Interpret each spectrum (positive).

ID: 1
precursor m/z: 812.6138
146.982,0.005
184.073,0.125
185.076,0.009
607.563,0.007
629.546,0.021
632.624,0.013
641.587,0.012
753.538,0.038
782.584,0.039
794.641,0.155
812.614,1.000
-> Best ion formula, uncertain: C46H87NO8P+. Class: Glycerophospholipids. Confidence 0.80. tR 8.0 min.
Annotated peaks: 184.073: C5H15NO4P+; 641.587: C43H77O3+; 753.538: C43H78O8P+; 812.614: precursor

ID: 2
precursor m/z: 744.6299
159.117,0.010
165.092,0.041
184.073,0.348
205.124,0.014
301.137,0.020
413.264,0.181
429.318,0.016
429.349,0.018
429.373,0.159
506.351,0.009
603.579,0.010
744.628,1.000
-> Best ion formula, uncertain: C43H87NO6P+. A better scan would help confirm this. Confidence 0.71. tR 8.0 min.
Annotated peaks: 165.092: C10H13O2+; 184.073: C5H15NO4P+; 205.124: C13H17O2+; 429.349: C25H50O3P+; 744.628: precursor

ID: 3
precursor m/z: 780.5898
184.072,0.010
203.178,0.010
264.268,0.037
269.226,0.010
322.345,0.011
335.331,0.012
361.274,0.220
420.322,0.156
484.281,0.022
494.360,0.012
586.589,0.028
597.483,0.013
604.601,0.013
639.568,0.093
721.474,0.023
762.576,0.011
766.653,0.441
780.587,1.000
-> Ion formula C45H83NO7P+; adduct and structure open. Confidence 0.90. tR 8.0 min.
Annotated peaks: 264.268: C18H34N+; 361.274: C23H37O3+; 420.322: C22H47NO4P+; 484.281: C25H43NO6P+; 586.589: C40H76NO+; 639.568: C43H75O3+; 780.587: precursor

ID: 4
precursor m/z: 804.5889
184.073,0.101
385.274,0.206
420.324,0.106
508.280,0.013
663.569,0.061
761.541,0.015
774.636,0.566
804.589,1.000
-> Ion formula C47H83NO7P+; adduct and structure open. A better scan would help confirm this. tR 7.8 min.

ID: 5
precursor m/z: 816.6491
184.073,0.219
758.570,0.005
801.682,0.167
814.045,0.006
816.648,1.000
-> Ion C46H91NO8P+, likely [M+H]+ of C46H90NO8P; structure open. Class: Glycerophospholipids. Confidence 0.83. tR 8.1 min.
Annotated peaks: 184.073: C5H15NO4P+; 816.648: precursor

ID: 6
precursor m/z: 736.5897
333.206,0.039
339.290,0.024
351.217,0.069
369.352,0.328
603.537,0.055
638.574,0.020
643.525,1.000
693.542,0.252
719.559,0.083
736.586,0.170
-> A weak lead: CE 20:5;O3, C47H74O5, [M+NH4]+. A better scan would help confirm this. Confidence 0.52. tR 8.1 min.
Annotated peaks: 351.217: C20H31O5+; 369.352: C27H45+; 603.537: C39H71O4+; 643.525: C41H71O5+; 693.542: C45H73O5+; 719.559: C47H75O5+; 736.586: precursor

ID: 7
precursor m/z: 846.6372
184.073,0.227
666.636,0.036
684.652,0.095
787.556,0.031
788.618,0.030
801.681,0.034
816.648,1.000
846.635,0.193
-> Best ion formula, uncertain: C48H90NNaO7P+. A better scan would help confirm this. Some main peaks are unassigned, so the spectrum may be mixed. tR 8.1 min.

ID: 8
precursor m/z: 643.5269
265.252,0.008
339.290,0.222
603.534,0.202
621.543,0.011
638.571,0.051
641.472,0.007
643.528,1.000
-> Best ion formula, uncertain: C39H72NaO5+. tR 8.1 min.

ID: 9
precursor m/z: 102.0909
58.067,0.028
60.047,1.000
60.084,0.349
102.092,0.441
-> Best ion formula, uncertain: C5H12NO+. tR 8.0 min.

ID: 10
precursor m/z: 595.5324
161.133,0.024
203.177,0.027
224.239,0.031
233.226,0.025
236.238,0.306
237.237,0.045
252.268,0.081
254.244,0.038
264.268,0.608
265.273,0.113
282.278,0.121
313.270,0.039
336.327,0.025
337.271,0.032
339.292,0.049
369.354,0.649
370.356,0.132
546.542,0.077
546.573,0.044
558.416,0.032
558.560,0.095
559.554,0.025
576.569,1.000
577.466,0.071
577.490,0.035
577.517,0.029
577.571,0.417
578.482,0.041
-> Ion formula C37H71O5+; adduct and structure open. A better scan would help confirm this. Some main peaks are unassigned, so the spectrum may be mixed. tR 8.1 min.

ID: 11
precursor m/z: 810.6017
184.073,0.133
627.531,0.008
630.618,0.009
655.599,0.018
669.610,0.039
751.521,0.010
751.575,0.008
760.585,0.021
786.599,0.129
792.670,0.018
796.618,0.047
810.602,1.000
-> Ion C46H85NO8P+, likely [M+H]+ of C46H84NO8P; structure open. Class: Glycerophospholipids. Confidence 0.83. tR 8.1 min.
Annotated peaks: 184.073: C5H15NO4P+; 630.618: C42H80NO2+; 760.585: C42H83NO8P+; 810.602: precursor

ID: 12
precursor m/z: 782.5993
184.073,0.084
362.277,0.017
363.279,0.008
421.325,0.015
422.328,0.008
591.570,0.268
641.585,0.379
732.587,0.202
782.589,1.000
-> Best ion formula, uncertain: C45H83NO7P+. The selected precursor is its M+2 isotope peak. Confidence 0.60. tR 7.8 min.

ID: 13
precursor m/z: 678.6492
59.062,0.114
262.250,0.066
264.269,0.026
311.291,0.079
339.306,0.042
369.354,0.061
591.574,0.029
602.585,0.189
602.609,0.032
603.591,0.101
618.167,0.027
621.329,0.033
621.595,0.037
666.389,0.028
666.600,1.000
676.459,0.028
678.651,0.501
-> Reads as inorganic or metal-containing ion. A better scan would help confirm this. Confidence 0.76. tR 8.1 min.

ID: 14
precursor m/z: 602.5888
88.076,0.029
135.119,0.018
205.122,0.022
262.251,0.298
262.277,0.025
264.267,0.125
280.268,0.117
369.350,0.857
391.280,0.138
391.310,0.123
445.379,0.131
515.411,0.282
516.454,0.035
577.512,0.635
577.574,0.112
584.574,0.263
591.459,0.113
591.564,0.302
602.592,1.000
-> Best ion formula, uncertain: C40H76NO2+. A better scan would help confirm this. Some main peaks are unassigned, so the spectrum may be mixed. tR 8.1 min.

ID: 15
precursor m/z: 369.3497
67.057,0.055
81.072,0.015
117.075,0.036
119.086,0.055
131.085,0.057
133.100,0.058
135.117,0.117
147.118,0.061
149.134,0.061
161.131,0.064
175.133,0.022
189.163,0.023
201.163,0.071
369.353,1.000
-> Ion formula C27H45+; adduct and structure open. A better scan would help confirm this. Confidence 0.93. tR 8.1 min.
Annotated peaks: 119.086: C9H11+; 131.085: C10H11+; 133.100: C10H13+; 135.117: C10H15+; 147.118: C11H15+; 149.134: C11H17+; 189.163: C14H21+; 201.163: C15H21+; 369.353: precursor

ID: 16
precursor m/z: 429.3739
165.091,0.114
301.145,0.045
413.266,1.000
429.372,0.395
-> Best ion formula, uncertain: C29H49O2+. A better scan would help confirm this. Some main peaks are unassigned, so the spectrum may be mixed. tR 8.0 min.

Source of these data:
Sample origin: Mus musculus
Material: plasma
Treatment: maternal Western diet plus BPA
Time: 10 months
Study: Metabolomics Workbench ST000670 - GNPS - Exposure to high fat diets and bisphenol
